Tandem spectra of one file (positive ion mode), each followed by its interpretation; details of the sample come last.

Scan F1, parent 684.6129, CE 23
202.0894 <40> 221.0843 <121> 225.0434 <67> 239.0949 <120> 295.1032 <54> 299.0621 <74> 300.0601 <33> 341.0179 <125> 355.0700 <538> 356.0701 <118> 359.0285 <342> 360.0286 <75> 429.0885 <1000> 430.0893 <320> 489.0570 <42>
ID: Likely siloxane background ion. (p = 0.95) The spectrum may be mixed. RT = 916 s

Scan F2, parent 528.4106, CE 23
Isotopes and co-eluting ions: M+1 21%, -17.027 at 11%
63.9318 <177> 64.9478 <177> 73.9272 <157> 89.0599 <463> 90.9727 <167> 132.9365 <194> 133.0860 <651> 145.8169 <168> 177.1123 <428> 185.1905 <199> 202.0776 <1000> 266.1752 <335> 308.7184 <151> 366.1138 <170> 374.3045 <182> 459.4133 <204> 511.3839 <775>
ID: Ion formula C26H58NO9+; adduct and structure open. Class: Organooxygen compounds. (p = 0.99). RT = 920 s.
Peak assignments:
  89.0599: C4H9O2+
  133.0860: C6H13O3+
  177.1123: C8H17O4+
  185.1905: C12H25O+
  266.1752: C15H24NO3+
  511.3839: C26H55O9+ (NH3 lost)

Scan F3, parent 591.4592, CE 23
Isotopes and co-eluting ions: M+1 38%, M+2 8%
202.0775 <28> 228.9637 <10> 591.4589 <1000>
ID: Best ion formula, uncertain: C34H64NaO6+. A better scan would help confirm this. RT = 922 s

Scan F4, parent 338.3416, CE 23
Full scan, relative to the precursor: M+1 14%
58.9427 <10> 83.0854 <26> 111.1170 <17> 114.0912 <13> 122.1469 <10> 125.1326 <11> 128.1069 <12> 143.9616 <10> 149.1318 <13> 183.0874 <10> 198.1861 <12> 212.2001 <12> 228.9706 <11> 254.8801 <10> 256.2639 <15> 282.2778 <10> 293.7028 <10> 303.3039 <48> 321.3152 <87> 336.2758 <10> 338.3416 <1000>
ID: Likely formula C22H43NO ([M+H]+, ion C22H44NO+). (p = 0.88). RT = 918 s.
Peak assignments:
  83.0854: C6H11+
  111.1170: C8H15+
  114.0912: C6H12NO+
  125.1326: C9H17+
  128.1069: C7H14NO+
  149.1318: C11H17+
  198.1861: C12H24NO+
  212.2001: C13H26NO+
  256.2639: C16H34NO+ (C6H10 lost)
  303.3039: C22H39+ (H2O + NH3 lost)
  321.3152: C22H41O+ (NH3 lost)
  338.3416: precursor

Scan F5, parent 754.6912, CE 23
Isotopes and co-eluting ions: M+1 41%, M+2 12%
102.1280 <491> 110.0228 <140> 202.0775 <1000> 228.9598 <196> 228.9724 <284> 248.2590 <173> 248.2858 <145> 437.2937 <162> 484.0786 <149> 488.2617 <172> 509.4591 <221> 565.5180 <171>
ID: Best ion formula, uncertain: C46H92NO6+. A better scan would help confirm this. RT = 921 s

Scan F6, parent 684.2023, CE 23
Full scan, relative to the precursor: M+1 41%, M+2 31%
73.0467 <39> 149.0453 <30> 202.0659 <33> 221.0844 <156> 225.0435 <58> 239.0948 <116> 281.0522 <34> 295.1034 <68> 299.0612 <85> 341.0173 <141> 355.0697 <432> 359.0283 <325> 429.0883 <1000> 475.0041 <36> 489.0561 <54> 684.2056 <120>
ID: Likely siloxane background ion. (p = 0.95). RT = 918 s

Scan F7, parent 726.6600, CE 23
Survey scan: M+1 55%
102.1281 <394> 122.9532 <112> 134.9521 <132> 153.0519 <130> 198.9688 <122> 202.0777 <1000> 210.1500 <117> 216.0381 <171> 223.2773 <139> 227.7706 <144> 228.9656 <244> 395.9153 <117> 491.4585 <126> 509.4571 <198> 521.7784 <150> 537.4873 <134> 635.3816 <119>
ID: Best ion formula, uncertain: C44H88NO6+. RT = 921 s

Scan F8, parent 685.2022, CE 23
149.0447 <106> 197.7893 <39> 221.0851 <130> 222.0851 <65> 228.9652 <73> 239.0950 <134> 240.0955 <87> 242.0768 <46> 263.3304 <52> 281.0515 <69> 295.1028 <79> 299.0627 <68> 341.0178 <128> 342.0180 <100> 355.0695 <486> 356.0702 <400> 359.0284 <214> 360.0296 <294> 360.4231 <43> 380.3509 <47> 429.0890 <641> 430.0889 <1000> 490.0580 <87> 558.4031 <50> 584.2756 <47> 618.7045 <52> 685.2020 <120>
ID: Likely siloxane background ion. (p = 0.95) The spectrum may be mixed. RT = 920 s

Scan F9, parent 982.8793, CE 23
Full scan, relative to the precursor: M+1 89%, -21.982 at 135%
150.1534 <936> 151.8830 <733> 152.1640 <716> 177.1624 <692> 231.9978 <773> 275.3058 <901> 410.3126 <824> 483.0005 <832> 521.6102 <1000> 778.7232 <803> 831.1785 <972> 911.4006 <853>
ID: Best ion formula, uncertain: C63H116NO6+. Some main peaks are unassigned, so the spectrum may be mixed. RT = 917 s

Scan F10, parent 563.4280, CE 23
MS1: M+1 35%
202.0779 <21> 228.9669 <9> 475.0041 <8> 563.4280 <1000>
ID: Best ion formula, uncertain: C32H60NaO6+. A better scan would help confirm this. RT = 921 s

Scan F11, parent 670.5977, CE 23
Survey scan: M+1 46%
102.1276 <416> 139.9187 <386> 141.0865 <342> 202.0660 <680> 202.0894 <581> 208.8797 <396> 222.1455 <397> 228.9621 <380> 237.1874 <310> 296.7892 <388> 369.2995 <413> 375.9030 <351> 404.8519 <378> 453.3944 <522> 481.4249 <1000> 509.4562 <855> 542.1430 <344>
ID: Best ion formula, uncertain: C40H80NO6+. RT = 920 s

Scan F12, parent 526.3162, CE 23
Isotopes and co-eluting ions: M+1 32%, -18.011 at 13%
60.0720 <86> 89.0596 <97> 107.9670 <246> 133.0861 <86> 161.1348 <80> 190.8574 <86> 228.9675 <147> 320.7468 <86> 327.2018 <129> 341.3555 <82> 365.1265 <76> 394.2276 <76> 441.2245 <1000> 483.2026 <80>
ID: Not annotated. RT = 919 s

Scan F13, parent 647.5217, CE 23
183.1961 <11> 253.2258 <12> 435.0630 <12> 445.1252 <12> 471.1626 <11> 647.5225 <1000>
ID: Ion formula C38H72NaO6+; adduct and structure open. This ion alone may not settle the call. The spectrum may be mixed. RT = 919 s

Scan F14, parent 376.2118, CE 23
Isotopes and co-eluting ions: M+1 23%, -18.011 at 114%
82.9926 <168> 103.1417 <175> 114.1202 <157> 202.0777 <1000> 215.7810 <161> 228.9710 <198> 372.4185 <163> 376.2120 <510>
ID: Best ion formula, uncertain: C21H30NO5+. A better scan would help confirm this. RT = 922 s

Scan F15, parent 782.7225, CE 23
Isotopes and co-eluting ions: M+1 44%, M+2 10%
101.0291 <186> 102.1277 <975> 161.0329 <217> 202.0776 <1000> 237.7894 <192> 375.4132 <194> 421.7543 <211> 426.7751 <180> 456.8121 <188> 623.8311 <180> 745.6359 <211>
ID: Best ion formula, uncertain: C48H96NO6+. RT = 921 s

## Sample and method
Species: Homo sapiens
Instrument: Thermo Orbitrap Exploris 240
This injection: treatment: mock infection; strain: HFF-hTERT fibroblasts; material: cultured fibroblast cells; time: 72 hours post infection; chromatography: Reversed phase; Phenomenex Kinetex C18 (100 x 2.1mm,2.6um); sample source: Primary human fibroblast cells (HFF)
Project: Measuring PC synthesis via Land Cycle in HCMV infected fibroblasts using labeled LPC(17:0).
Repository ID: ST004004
